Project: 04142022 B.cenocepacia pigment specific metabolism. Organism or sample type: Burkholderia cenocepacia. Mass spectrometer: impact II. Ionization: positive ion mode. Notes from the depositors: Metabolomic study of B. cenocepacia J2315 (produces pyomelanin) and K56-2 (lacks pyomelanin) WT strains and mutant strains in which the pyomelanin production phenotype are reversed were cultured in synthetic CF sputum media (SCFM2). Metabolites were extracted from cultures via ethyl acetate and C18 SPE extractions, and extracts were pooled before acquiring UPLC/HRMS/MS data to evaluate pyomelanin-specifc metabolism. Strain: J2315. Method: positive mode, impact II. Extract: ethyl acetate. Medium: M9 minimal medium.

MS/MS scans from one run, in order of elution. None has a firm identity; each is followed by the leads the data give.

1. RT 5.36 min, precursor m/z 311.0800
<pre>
92.0492   25.7 [C6H6N+ (*c1ccc(N)cc1)]
108.0441   46.2 [C6H6NO+]
154.0612   6.8 [C6H8N3O2+ (*Nc1cc(OC)nc(OC)n1)]
156.0112   29.1 [C6H6NO2S+ (*S(=O)(=O)c1ccc(N)cc1)]
156.0768   56.3 [C6H10N3O2+ (*Nc1cc(OC)nc(OC)n1)]
173.0660   9.2 [C5H9N4O3+]
218.0245   5.9 [C9H6N4OS+•]
245.1026   5.1 [C12H13N4O2+ loss of H2O2S]
265.0977   6.1
292.1064   13.7
311.0807   100.0 [C12H15N4O4S+ (precursor)]
</pre>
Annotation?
Likely Sulfadimethoxine, COc1cc(NS(=O)(=O)c2ccc(N)cc2)nc(OC)n1 (C12H14N4O4S, [M+H]+). Class: Benzene and substituted derivatives. Estimated probability 0.77.
Chance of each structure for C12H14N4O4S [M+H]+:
Sulfadimethoxine, COc1cc(NS(=O)(=O)c2ccc(N)cc2)nc(OC)n1, p=0.77
sulphamoprine, COc1cc(OC)nc(NS(=O)(=O)c2ccc(N)cc2)n1, p=0.09
Sulfadoxine, COc1ncnc(NS(=O)(=O)c2ccc(N)cc2)c1OC, p=0.05
something else, p=0.09

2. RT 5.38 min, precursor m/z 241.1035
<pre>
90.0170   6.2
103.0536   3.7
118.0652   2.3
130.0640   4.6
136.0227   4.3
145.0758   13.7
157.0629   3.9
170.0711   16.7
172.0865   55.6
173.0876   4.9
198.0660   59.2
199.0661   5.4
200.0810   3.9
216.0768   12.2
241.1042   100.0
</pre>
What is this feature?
Fragments with one fitting formula: 103.0536 C8H7+.

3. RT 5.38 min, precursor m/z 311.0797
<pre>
92.0493   23.2 [C6H6N+ (*c1ccc(N)cc1)]
108.0438   42.1 [C6H6NO+]
154.0616   7.6 [C6H8N3O2+ (*Nc1cc(OC)nc(OC)n1)]
156.0108   23.9 [C6H6NO2S+ (*S(=O)(=O)c1ccc(N)cc1)]
156.0768   60.0 [C6H10N3O2+ (*Nc1cc(OC)nc(OC)n1)]
157.0796   6.7
292.1076   8.3
311.0805   100.0 [C12H15N4O4S+ (precursor)]
</pre>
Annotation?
Likely Sulfadimethoxine, COc1cc(NS(=O)(=O)c2ccc(N)cc2)nc(OC)n1 (C12H14N4O4S, [M+H]+). Class: Benzene and substituted derivatives. Estimated probability 0.77.
Chance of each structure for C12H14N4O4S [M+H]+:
Sulfadimethoxine, COc1cc(NS(=O)(=O)c2ccc(N)cc2)nc(OC)n1, p=0.77
sulphamoprine, COc1cc(OC)nc(NS(=O)(=O)c2ccc(N)cc2)n1, p=0.09
Sulfadoxine, COc1ncnc(NS(=O)(=O)c2ccc(N)cc2)c1OC, p=0.05
something else, p=0.09

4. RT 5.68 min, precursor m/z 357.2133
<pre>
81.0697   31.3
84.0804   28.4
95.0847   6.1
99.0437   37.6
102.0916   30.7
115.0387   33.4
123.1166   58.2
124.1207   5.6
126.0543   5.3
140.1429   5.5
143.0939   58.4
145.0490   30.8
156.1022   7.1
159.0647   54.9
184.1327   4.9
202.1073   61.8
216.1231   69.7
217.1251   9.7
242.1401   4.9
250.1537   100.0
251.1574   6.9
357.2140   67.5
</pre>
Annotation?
Fragments with one fitting formula: 156.1022 C8H14NO2+, 140.1429 C9H18N+, 123.1166 C9H15+, 115.0387 C5H7O3+, 102.0916 C5H12NO+, 99.0437 C5H7O2+, 95.0847 C7H11+, 84.0804 C5H10N+, 81.0697 C6H9+. Commonly read as 84.0804 (lysine or pipecolate immonium), though other structures fit.

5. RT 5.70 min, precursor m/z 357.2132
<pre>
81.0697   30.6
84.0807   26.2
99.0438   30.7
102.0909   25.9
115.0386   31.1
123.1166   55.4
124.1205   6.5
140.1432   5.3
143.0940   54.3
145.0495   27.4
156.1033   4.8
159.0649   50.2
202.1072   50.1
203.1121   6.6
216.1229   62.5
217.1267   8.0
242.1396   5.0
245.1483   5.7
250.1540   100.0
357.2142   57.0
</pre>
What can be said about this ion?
Fragments with one fitting formula: 140.1432 C9H18N+, 123.1166 C9H15+, 115.0386 C5H7O3+, 102.0909 C5H12NO+, 99.0438 C5H7O2+, 84.0807 C5H10N+, 81.0697 C6H9+. Commonly read as 84.0807 (lysine or pipecolate immonium), though other structures fit.

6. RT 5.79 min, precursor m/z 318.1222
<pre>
119.0490   11.5 [C8H7O+]
144.0809   3.7 [C10H10N+]
163.0752   10.8 [C10H11O2+]
171.0911   19.1 [C11H11N2+]
181.0763   3.9 [C12H9N2+]
182.0839   15.8 [C12H10N2+•]
318.1235   100.0 [C19H16N3O2+ (precursor)]
</pre>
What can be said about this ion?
Tentative composition C19H16N3O2+. This scan alone may not settle the call. Estimated probability 0.80.

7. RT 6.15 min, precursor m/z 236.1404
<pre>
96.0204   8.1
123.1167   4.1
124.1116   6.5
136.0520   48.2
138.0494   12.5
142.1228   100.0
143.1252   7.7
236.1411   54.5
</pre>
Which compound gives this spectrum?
Fragments with one fitting formula: 142.1228 C8H16NO+, 124.1116 C8H14N+.

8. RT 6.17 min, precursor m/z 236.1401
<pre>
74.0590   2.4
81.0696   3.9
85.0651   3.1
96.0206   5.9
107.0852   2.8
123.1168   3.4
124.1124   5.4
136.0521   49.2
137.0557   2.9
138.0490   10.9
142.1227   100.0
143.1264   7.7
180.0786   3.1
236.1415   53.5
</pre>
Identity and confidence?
Fragments with one fitting formula: 142.1227 C8H16NO+, 124.1124 C8H14N+.

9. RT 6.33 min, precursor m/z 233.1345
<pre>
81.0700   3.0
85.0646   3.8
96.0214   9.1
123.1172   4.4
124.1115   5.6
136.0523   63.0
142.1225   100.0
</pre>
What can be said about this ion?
No confident match or formula.

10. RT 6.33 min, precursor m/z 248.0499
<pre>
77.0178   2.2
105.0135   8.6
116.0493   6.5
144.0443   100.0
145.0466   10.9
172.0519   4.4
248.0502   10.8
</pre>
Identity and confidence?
Fragments with one fitting formula: 116.0493 C8H6N+. Candidate ion formulas, none certain: C13H8F2NO2+, score 0.20.

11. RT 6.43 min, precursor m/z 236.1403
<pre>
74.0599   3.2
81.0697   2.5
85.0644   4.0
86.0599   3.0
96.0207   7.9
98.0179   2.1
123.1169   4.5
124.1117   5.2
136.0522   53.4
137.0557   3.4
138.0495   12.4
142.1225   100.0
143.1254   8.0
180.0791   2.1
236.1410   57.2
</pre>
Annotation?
Fragments with one fitting formula: 142.1225 C8H16NO+, 124.1117 C8H14N+.

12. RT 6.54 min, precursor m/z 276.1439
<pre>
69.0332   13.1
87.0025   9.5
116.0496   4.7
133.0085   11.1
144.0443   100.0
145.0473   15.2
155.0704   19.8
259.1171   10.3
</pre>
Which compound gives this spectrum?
Neutral losses: NH3 to 259.1171. Fragments with one fitting formula: 155.0704 C8H11O3+, 69.0332 C4H5O+. Candidate ion formulas, none certain: C13H26NOS2+, score 0.33.

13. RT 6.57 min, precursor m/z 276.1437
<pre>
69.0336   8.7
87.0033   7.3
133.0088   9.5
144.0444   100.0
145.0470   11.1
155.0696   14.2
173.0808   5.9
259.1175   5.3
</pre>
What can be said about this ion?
Fragments with one fitting formula: 69.0336 C4H5O+. Candidate ion formulas, none certain: C13H26NOS2+, score 0.30.

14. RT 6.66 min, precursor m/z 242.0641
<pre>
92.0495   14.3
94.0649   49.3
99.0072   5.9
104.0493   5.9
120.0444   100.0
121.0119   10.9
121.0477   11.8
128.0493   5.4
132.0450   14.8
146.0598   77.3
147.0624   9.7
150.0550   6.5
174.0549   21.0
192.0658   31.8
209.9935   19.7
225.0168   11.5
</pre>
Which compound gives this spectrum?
Fragments with one fitting formula: 128.0493 C9H6N+, 104.0493 C7H6N+, 99.0072 C4H3O3+, 94.0649 C6H8N+, 92.0495 C6H6N+. Candidate ion formulas, none certain: C10H12NO6+, score 0.43.

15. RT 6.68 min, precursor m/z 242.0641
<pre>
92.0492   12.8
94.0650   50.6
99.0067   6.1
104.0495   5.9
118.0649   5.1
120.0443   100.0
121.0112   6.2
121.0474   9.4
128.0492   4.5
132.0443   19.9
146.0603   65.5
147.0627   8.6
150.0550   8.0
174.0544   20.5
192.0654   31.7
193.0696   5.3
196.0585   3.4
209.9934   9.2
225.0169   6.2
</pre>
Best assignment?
Candidate ion formulas, none certain: C10H12NO6+, score 0.76. Top candidate: [M+H]+ of C10H11NO6. If C10H12NO6+: main product ions: 150.0550 C8H8NO2+, 146.0603 C9H8NO+, 132.0443 C8H6NO+, 128.0492 C9H6N+, 120.0443 C7H6NO+, 118.0649 C8H8N+, 104.0495 C7H6N+, 99.0067 C4H3O3+, 94.0650 C6H8N+, 92.0492 C6H6N+.

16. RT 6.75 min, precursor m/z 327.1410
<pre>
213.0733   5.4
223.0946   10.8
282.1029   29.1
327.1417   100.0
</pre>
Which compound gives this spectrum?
Tentative composition C14H24NaO7+. This scan alone may not settle the call.
